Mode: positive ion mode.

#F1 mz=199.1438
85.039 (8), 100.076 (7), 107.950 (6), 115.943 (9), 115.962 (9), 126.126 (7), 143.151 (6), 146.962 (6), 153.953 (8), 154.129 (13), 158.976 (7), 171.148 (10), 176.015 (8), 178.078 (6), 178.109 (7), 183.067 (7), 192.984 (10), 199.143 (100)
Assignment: Ion formula probably C10H19N2O2+. May be an in-source fragment. RT = 98 s

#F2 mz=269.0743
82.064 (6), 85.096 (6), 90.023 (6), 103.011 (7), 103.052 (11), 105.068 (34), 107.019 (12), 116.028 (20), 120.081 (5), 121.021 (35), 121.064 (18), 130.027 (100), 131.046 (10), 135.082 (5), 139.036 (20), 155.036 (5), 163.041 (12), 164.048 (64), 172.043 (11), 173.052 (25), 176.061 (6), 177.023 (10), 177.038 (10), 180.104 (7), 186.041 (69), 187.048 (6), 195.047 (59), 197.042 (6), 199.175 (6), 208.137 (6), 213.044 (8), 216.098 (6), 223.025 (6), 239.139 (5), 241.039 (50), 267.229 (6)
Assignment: No formula scored well. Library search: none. RT = 145 s

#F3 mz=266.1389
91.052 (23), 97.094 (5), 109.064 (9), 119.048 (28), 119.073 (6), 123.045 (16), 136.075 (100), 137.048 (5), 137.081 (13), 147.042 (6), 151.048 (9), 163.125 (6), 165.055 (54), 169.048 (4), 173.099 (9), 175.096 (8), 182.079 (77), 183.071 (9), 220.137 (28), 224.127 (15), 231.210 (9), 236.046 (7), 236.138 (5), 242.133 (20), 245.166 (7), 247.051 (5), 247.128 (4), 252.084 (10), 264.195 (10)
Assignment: The ion is C14H20NO4+. A better scan would help confirm this. RT = 161 s

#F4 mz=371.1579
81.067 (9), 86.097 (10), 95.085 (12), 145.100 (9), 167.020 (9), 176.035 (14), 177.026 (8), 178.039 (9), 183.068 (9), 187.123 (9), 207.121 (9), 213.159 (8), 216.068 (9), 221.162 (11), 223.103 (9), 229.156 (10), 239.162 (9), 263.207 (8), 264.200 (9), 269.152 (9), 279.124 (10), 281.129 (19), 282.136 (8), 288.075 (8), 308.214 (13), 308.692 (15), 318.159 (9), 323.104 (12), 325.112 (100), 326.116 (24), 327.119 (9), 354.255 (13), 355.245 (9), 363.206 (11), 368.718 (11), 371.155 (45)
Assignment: Ion formula probably C18H24N2NaO5+. This ion alone may not settle the call. Confidence 0.71. RT = 175 s.
Assigned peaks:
371.155 C18H24N2NaO5+ precursor
325.112 C16H18N2NaO4+
279.124 C18H17NO2+•
239.162 C14H23O3+
229.156 C16H21O+
223.103 C9H16N2NaO3+
207.121 C9H19O5+
177.026 C6H6N2NaO3+
145.100 C11H13+
95.085 C7H11+

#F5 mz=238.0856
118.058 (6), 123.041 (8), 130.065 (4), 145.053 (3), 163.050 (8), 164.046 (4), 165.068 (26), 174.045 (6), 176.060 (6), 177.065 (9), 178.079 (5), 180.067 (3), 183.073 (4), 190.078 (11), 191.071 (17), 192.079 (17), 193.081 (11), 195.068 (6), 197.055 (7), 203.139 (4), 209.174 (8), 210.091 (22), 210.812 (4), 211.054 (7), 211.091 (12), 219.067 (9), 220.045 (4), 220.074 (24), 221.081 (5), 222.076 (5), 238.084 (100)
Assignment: The ion is C15H12NO2+. RT = 181 s

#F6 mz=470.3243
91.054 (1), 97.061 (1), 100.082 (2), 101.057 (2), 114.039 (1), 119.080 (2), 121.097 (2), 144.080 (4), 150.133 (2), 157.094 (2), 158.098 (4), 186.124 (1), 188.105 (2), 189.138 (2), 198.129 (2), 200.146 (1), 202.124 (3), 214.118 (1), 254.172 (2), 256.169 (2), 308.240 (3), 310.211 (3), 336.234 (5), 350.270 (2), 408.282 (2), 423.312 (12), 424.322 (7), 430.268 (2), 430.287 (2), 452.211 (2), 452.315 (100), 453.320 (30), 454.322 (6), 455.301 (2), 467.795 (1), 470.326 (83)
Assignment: Ion formula probably C29H44NO4+. Confidence 0.51. RT = 204 s.
Assigned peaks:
470.326 C29H44NO4+ precursor
452.315 C29H42NO3+
423.312 C28H41NO2+•

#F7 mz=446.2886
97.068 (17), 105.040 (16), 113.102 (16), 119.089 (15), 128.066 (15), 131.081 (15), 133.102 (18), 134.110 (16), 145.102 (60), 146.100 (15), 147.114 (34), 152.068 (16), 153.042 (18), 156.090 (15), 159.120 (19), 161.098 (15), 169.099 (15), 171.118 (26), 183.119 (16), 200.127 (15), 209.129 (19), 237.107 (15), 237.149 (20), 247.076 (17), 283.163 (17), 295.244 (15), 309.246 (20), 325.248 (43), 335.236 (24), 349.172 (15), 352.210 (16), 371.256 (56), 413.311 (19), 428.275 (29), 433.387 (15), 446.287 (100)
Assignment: Ion formula probably C26H40NO5+. RT = 206 s

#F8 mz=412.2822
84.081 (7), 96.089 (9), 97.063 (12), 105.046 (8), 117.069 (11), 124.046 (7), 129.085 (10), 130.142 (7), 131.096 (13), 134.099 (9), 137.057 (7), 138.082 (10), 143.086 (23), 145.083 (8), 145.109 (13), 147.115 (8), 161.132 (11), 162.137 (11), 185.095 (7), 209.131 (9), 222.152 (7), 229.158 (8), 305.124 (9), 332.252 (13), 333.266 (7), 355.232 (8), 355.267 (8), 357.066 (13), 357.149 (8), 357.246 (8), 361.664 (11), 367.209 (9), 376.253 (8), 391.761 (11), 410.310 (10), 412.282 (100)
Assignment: Small ions: 161.132 C12H17+, 117.069 C9H9+, 84.081 C5H10N+. Possible markers: 84.081 (lysine or pipecolate immonium). No formula scored well. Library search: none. RT = 209 s

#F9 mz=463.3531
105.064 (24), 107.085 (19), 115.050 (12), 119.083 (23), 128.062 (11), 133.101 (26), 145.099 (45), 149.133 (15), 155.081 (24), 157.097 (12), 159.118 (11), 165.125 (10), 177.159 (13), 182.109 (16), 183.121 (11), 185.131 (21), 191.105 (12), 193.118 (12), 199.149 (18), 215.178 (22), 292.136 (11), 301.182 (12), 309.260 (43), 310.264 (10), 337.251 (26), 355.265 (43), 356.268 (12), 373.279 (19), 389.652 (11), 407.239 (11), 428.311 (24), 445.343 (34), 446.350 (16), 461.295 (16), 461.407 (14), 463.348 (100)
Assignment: Small ions: 133.101 C10H13+, 107.085 C8H11+, 105.064 C3H9N2O2+. No formula scored well. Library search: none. RT = 211 s

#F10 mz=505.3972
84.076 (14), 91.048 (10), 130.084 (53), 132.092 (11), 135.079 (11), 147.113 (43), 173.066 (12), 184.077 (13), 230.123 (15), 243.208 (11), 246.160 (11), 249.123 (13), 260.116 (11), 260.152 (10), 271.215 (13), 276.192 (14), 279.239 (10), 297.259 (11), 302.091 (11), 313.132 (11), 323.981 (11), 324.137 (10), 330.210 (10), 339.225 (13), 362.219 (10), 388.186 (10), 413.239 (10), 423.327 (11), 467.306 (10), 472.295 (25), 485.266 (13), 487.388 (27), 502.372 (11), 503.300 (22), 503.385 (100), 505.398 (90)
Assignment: The ion is C30H53N2O4+. A better scan would help confirm this. RT = 212 s

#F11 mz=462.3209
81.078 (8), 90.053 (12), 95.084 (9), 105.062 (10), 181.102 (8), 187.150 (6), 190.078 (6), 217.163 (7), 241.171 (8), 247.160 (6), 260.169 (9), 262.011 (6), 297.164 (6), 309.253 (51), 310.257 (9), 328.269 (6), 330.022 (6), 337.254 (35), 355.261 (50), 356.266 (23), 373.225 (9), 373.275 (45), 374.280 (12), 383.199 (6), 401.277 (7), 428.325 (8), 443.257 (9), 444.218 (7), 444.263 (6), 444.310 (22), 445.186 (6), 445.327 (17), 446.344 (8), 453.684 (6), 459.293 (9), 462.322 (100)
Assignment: Mass differences fit H2O to 444.310. Small ions: 95.084 C7H11+. No formula scored well. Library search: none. RT = 212 s

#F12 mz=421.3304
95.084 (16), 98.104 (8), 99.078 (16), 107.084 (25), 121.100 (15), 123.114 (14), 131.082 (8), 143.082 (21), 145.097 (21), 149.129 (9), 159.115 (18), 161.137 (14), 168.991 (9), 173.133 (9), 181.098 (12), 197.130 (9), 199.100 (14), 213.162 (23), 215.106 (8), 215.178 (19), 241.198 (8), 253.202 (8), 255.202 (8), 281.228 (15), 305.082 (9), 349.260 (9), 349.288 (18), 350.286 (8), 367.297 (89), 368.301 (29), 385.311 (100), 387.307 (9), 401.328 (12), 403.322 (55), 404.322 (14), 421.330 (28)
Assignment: The ion is C26H45O4+. RT = 226 s

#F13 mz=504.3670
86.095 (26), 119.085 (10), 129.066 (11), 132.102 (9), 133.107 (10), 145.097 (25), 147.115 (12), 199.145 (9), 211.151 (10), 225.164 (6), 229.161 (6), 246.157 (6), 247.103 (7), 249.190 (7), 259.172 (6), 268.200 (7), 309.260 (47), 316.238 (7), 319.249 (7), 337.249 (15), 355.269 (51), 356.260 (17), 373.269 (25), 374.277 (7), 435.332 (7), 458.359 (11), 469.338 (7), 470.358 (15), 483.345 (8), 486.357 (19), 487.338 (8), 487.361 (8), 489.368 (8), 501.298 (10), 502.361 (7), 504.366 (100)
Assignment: The ion is C30H50NO5+. RT = 248 s

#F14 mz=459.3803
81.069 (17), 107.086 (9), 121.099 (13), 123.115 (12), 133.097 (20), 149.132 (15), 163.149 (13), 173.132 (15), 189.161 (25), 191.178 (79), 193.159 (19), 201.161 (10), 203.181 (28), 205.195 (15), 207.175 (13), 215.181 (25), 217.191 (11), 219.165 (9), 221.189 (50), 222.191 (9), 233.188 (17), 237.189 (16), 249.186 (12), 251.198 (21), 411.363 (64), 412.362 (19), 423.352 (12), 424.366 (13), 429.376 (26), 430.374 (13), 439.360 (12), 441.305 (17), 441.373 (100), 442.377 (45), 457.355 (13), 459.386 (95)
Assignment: Small ions: 173.132 C13H17+, 149.132 C11H17+, 81.069 C6H9+. No formula scored well. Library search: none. RT = 283 s

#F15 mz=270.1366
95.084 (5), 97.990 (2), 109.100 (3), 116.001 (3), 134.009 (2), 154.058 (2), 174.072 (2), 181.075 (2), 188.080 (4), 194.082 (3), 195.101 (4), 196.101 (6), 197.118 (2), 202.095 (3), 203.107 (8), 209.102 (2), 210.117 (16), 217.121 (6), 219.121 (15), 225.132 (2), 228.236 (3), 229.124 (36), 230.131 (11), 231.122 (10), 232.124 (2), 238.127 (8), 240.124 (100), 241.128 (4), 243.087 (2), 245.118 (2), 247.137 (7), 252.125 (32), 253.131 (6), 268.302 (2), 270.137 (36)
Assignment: Mass differences fit H2O to 252.125, CH2O to 240.124. No formula scored well. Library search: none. RT = 321 s

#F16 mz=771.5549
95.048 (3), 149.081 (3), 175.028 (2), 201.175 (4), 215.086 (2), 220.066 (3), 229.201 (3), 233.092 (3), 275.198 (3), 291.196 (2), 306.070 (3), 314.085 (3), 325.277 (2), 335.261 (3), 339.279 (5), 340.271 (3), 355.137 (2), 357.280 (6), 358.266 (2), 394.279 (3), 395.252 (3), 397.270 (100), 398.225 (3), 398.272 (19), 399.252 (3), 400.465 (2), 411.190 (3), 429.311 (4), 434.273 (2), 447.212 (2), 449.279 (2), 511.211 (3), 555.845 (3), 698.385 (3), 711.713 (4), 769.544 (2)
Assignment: Ion formula probably C48H76NaO6+. This ion alone may not settle the call. Confidence 0.70. RT = 324 s

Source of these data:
Species: Homo sapiens
MS platform: maXis
Study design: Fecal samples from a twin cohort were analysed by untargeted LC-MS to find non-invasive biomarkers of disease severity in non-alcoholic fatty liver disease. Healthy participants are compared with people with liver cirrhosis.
Sample: extract: methanol-water (1:1); method: reverse phase C18, ESI positive, maXis II; material: feces; clinical group: liver cirrhosis
Study: twin study
Keywords: fecal, NAFLD, twins
